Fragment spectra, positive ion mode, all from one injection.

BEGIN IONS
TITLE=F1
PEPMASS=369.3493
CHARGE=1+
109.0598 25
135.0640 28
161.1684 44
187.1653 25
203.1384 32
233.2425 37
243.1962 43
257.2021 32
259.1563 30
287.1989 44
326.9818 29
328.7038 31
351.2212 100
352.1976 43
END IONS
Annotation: The ion is C27H45+. This scan alone may not settle the call. Observed at 0.0 min.

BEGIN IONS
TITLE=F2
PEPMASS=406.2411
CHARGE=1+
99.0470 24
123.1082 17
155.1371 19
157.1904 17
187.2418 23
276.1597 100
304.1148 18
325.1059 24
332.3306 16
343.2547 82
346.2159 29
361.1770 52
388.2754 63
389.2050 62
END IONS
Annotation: Best ion formula, uncertain: C19H36NO8+. Much of the strong signal is not assigned to this ion. Observed at 0.3 min.

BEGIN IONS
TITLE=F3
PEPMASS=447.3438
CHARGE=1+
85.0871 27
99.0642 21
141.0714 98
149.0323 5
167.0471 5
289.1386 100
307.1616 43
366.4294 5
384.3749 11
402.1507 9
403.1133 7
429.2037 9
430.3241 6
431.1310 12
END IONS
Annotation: Best ion formula, uncertain: C28H47O4+. This scan alone may not settle the call. Much of the strong signal is not assigned to this ion. Observed at 0.3 min.

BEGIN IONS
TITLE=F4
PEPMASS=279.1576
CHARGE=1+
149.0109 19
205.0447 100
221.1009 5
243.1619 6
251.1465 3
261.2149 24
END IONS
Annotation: The ion is C16H23O4+. This scan alone may not settle the call. Much of the strong signal is not assigned to this ion. Observed at 0.4 min.

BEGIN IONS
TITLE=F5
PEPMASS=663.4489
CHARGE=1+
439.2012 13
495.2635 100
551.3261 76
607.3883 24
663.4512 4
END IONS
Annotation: [M+H]+ of C42H63O4P; probably Tris(2,4-di-tert-butylphenyl)phosphate, CC(C)(C)c1ccc(OP(=O)(Oc2ccc(C(C)(C)C)cc2C(C)(C)C)Oc2ccc(C(C)(C)C)cc2C(C)(C)C)c(C(C)(C)C)c1 or a near isomer. Class: Organic phosphoric acids and derivatives. Confidence 0.75. Observed at 0.5 min.
Peaks: m/z 663.4512 C42H64O4P+ precursor; m/z 607.3883 C38H56O4P+ (loss of C4H8); m/z 551.3261 C34H48O4P+; m/z 495.2635 C30H40O4P+; m/z 439.2012 C26H32O4P+
Structure candidates for C42H63O4P [M+H]+, most likely first: Tris(2,4-di-tert-butylphenyl)phosphate, CC(C)(C)c1ccc(OP(=O)(Oc2ccc(C(C)(C)C)cc2C(C)(C)C)Oc2ccc(C(C)(C)C)cc2C(C)(C)C)c(C(C)(C)C)c1 (0.40); tris(3,5-ditert-butylphenyl) phosphate, CC(C)(C)c1cc(OP(=O)(Oc2cc(C(C)(C)C)cc(C(C)(C)C)c2)Oc2cc(C(C)(C)C)cc(C(C)(C)C)c2)cc(C(C)(C)C)c1 (0.04); other (0.56)

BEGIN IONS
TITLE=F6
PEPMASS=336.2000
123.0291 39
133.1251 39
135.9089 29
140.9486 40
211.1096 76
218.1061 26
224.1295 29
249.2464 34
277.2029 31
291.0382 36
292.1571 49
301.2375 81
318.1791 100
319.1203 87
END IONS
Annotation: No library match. Formula: undetermined. Observed at 0.6 min.

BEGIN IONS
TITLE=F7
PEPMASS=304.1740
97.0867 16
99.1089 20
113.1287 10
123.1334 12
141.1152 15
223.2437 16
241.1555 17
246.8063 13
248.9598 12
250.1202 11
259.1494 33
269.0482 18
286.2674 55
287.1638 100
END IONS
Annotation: Best ion formula, uncertain: C14H26NO6+. This scan alone may not settle the call. Much of the strong signal is not assigned to this ion. Observed at 0.7 min.

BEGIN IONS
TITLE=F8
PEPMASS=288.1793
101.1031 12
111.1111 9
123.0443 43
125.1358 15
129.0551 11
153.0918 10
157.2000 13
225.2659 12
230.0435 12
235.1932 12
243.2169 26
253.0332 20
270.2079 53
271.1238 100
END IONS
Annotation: Best ion formula, uncertain: C14H26NO5+. This scan alone may not settle the call. Much of the strong signal is not assigned to this ion. Observed at 0.8 min.

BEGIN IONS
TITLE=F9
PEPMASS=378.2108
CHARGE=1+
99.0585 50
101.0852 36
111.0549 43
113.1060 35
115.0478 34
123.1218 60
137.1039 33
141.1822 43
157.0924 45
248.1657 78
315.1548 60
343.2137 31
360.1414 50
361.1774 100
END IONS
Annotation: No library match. Formula: undetermined. By mass alone: 113.1060 C6H13N2+, 111.0549 C5H7N2O+. Observed at 1.2 min.

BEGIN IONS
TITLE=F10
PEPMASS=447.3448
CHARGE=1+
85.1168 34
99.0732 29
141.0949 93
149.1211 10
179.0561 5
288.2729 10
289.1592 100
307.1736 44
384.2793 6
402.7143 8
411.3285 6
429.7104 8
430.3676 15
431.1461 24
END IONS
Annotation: Best ion formula, uncertain: C28H47O4+. This scan alone may not settle the call. Much of the strong signal is not assigned to this ion. Observed at 1.3 min.

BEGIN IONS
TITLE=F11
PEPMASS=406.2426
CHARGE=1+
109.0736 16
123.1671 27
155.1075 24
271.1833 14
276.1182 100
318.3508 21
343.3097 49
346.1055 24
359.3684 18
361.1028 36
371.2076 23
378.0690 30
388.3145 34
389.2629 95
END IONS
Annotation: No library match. Formula: undetermined. Neutral losses: H2O + NH3 to 371.2076. Observed at 1.3 min.

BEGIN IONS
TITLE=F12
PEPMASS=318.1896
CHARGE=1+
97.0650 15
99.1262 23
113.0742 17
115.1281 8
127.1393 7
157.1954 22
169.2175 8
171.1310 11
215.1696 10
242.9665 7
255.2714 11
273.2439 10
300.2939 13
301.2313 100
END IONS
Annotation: Best ion formula, uncertain: C15H28NO6+. This scan alone may not settle the call. Much of the strong signal is not assigned to this ion. Observed at 1.4 min.

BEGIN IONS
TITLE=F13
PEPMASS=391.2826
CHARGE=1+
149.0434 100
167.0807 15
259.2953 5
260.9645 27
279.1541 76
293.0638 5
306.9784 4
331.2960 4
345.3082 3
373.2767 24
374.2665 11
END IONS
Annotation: C24H39O4+; most likely C24H38O4 as [M+H]+. No structure assigned. Much of the strong signal is not assigned to this ion. Observed at 1.4 min.

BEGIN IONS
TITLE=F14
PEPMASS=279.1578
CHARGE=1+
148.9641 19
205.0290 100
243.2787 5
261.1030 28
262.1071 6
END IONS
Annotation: The ion is C16H23O4+. This scan alone may not settle the call. Much of the strong signal is not assigned to this ion. Observed at 1.4 min.

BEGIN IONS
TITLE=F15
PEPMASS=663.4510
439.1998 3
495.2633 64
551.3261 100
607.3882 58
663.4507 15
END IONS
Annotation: [M+H]+ of C42H63O4P; probably Tris(2,4-di-tert-butylphenyl)phosphate, CC(C)(C)c1ccc(OP(=O)(Oc2ccc(C(C)(C)C)cc2C(C)(C)C)Oc2ccc(C(C)(C)C)cc2C(C)(C)C)c(C(C)(C)C)c1 or a near isomer. Class: Organic phosphoric acids and derivatives. Confidence 0.75. Observed at 1.5 min.
Peaks: m/z 663.4507 C42H64O4P+ precursor; m/z 607.3882 C38H56O4P+ (loss of C4H8); m/z 551.3261 C34H48O4P+; m/z 495.2633 C30H40O4P+
Structure candidates for C42H63O4P [M+H]+, most likely first: Tris(2,4-di-tert-butylphenyl)phosphate, CC(C)(C)c1ccc(OP(=O)(Oc2ccc(C(C)(C)C)cc2C(C)(C)C)Oc2ccc(C(C)(C)C)cc2C(C)(C)C)c(C(C)(C)C)c1 (0.40); tris(3,5-ditert-butylphenyl) phosphate, CC(C)(C)c1cc(OP(=O)(Oc2cc(C(C)(C)C)cc(C(C)(C)C)c2)Oc2cc(C(C)(C)C)cc(C(C)(C)C)c2)cc(C(C)(C)C)c1 (0.04); other (0.56)

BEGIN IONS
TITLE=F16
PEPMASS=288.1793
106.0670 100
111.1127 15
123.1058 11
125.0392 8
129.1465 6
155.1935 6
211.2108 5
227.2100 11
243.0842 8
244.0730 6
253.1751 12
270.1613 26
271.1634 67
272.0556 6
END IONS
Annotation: Best ion formula, uncertain: C14H26NO5+. This scan alone may not settle the call. Much of the strong signal is not assigned to this ion. Observed at 2.0 min.

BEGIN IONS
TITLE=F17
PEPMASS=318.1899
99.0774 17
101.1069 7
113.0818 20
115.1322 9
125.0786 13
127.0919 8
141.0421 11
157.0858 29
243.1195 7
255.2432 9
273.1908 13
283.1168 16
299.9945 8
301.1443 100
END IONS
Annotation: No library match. Formula: undetermined. By mass alone: 157.0858 C8H13O3+, 101.1069 C5H13N2+. Observed at 2.5 min.

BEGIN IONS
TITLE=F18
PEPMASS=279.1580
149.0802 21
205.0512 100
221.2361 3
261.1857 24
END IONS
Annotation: The ion is C16H23O4+. This scan alone may not settle the call. Much of the strong signal is not assigned to this ion. Observed at 2.5 min.

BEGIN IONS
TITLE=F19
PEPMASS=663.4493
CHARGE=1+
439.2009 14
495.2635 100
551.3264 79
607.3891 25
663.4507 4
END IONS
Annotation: [M+H]+ of C42H63O4P; probably Tris(2,4-di-tert-butylphenyl)phosphate, CC(C)(C)c1ccc(OP(=O)(Oc2ccc(C(C)(C)C)cc2C(C)(C)C)Oc2ccc(C(C)(C)C)cc2C(C)(C)C)c(C(C)(C)C)c1 or a near isomer. Class: Organic phosphoric acids and derivatives. Confidence 0.75. Observed at 2.6 min.
Peaks: m/z 663.4507 C42H64O4P+ precursor; m/z 607.3891 C38H56O4P+ (loss of C4H8); m/z 551.3264 C34H48O4P+; m/z 495.2635 C30H40O4P+; m/z 439.2009 C26H32O4P+
Structure candidates for C42H63O4P [M+H]+, most likely first: Tris(2,4-di-tert-butylphenyl)phosphate, CC(C)(C)c1ccc(OP(=O)(Oc2ccc(C(C)(C)C)cc2C(C)(C)C)Oc2ccc(C(C)(C)C)cc2C(C)(C)C)c(C(C)(C)C)c1 (0.40); tris(3,5-ditert-butylphenyl) phosphate, CC(C)(C)c1cc(OP(=O)(Oc2cc(C(C)(C)C)cc(C(C)(C)C)c2)Oc2cc(C(C)(C)C)cc(C(C)(C)C)c2)cc(C(C)(C)C)c1 (0.04); other (0.56)

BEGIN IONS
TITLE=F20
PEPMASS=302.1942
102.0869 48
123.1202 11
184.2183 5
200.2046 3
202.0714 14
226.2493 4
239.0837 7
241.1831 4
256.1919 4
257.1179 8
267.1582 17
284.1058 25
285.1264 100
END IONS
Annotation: The ion is C15H28NO5+. This scan alone may not settle the call. Much of the strong signal is not assigned to this ion. Observed at 2.7 min.

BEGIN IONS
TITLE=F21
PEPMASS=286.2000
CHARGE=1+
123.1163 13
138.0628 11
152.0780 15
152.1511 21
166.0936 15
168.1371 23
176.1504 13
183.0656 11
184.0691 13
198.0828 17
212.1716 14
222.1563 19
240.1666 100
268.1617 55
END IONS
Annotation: Best ion formula, uncertain: C15H28NO4+. This scan alone may not settle the call. Much of the strong signal is not assigned to this ion. Observed at 2.8 min.

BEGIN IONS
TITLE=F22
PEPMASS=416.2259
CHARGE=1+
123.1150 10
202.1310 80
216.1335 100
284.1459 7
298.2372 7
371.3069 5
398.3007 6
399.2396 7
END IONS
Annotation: The ion is C20H34NO8+. This scan alone may not settle the call. Confidence 0.92. Observed at 2.8 min.
Peaks: m/z 298.2372 C17H32NO3+

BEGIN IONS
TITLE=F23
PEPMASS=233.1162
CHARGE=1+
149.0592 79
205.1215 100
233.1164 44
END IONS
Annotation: [M+H-H2O]+ of C14H18O4; a weak lead is 5-(4-ethoxyphenyl)-3-methyl-5-oxopentanoic acid, CCOc1ccc(C(=O)CC(C)CC(=O)O)cc1 or something close to it. Class: Organooxygen compounds. Confidence 0.52. Observed at 2.8 min.
Peaks: m/z 233.1164 C14H17O3+ precursor; m/z 205.1215 C13H17O2+ (loss of CO); m/z 149.0592 C9H9O2+ (loss of C5H8O)
Structure candidates for C14H18O4 [M+H-H2O]+, most likely first: 5-(4-ethoxyphenyl)-3-methyl-5-oxopentanoic acid, CCOc1ccc(C(=O)CC(C)CC(=O)O)cc1 (0.30); other (0.70)

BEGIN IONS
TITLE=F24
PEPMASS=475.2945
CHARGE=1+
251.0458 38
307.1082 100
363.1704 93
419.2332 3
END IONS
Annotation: [M+H]+ of C28H43O4P; best candidate, uncertain: bis(2,4-ditert-butylphenyl) hydrogen phosphate, CC(C)(C)c1ccc(OP(=O)(O)Oc2ccc(C(C)(C)C)cc2C(C)(C)C)c(C(C)(C)C)c1. Class: Organic phosphoric acids and derivatives. Confidence 0.59. Observed at 2.8 min.
Peaks: m/z 363.1704 C20H28O4P+; m/z 307.1082 C16H20O4P+; m/z 251.0458 C12H12O4P+
Structure candidates for C28H43O4P [M+H]+, most likely first: bis(2,4-ditert-butylphenyl) hydrogen phosphate, CC(C)(C)c1ccc(OP(=O)(O)Oc2ccc(C(C)(C)C)cc2C(C)(C)C)c(C(C)(C)C)c1 (0.59); other (0.41)

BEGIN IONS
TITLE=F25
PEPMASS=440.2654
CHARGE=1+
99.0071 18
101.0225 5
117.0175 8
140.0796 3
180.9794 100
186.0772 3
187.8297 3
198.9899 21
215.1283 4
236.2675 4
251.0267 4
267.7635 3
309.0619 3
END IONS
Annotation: [M+NH4]+ of C20H38O7S; probably Docusate, CCCCC(CC)COC(=O)CC(C(=O)OCC(CC)CCCC)S(=O)(=O)O or a near isomer. Class: Fatty Acyls. Confidence 0.83. Observed at 2.8 min.
Peaks: m/z 198.9899 C4H7O7S+; m/z 180.9794 C4H5O6S+; m/z 117.0175 C4H5O4+; m/z 101.0225 C4H5O3+; m/z 99.0071 C4H3O3+
Structure candidates for C20H38O7S [M+NH4]+, most likely first: Docusate, CCCCC(CC)COC(=O)CC(C(=O)OCC(CC)CCCC)S(=O)(=O)O (0.40); 1,4-dioctoxy-1,4-dioxobutane-2-sulfonic acid, CCCCCCCCOC(=O)CC(C(=O)OCCCCCCCC)S(=O)(=O)O (0.08); CCCC(C)C(CC)OC(=O)CC(C(=O)OC(CC)C(C)CCC)S(=O)(=O)O (0.06); 1,4-di(octan-2-yloxy)-1,4-dioxobutane-2-sulfonic acid, CCCCCCC(C)OC(=O)CC(C(=O)OC(C)CCCCCC)S(=O)(=O)O (0.05); 1,4-di(octan-3-yloxy)-1,4-dioxobutane-2-sulfonic acid, CCCCCC(CC)OC(=O)CC(C(=O)OC(CC)CCCCC)S(=O)(=O)O (0.04); other (0.37)

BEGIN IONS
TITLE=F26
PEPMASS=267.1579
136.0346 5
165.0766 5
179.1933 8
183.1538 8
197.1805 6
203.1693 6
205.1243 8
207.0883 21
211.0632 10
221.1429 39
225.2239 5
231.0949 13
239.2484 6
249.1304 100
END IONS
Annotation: Best ion formula, uncertain: C15H23O4+. This scan alone may not settle the call. Much of the strong signal is not assigned to this ion. Observed at 2.9 min.

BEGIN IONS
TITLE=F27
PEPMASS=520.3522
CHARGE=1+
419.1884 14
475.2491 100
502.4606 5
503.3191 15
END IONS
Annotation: Best ion formula, uncertain: C30H51NO4P+. This scan alone may not settle the call. Much of the strong signal is not assigned to this ion. Observed at 2.9 min.

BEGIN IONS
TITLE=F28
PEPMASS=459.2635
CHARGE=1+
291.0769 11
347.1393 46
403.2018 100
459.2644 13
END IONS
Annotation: Best ion formula, uncertain: C27H40O4P+. Confidence 0.54. Observed at 2.9 min.
Peaks: m/z 459.2644 C27H40O4P+ precursor; m/z 403.2018 C23H32O4P+ (loss of C4H8); m/z 347.1393 C19H24O4P+; m/z 291.0769 C15H16O4P+

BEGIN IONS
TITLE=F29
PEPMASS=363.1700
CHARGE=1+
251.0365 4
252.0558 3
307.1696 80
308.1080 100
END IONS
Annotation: Best ion formula, uncertain: C20H28O4P+. This scan alone may not settle the call. Much of the strong signal is not assigned to this ion. Observed at 3.0 min.

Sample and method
Organism or sample type: Homo sapiens
Acquired on: LTQ Orbitrap Velos
Study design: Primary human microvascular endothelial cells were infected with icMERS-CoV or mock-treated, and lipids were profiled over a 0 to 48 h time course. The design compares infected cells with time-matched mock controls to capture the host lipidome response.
This injection: extract: MPLEx chloroform phase (lipids); method: lipidomics, positive mode, HSS T3 column, LTQ Orbitrap Velos; material: primary human microvascular endothelial cells; time: 36 h; treatment: icMERS-CoV infection
Data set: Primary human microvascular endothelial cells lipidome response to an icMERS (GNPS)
Keywords: omics, lipidomics, MERS-CoV
MassIVE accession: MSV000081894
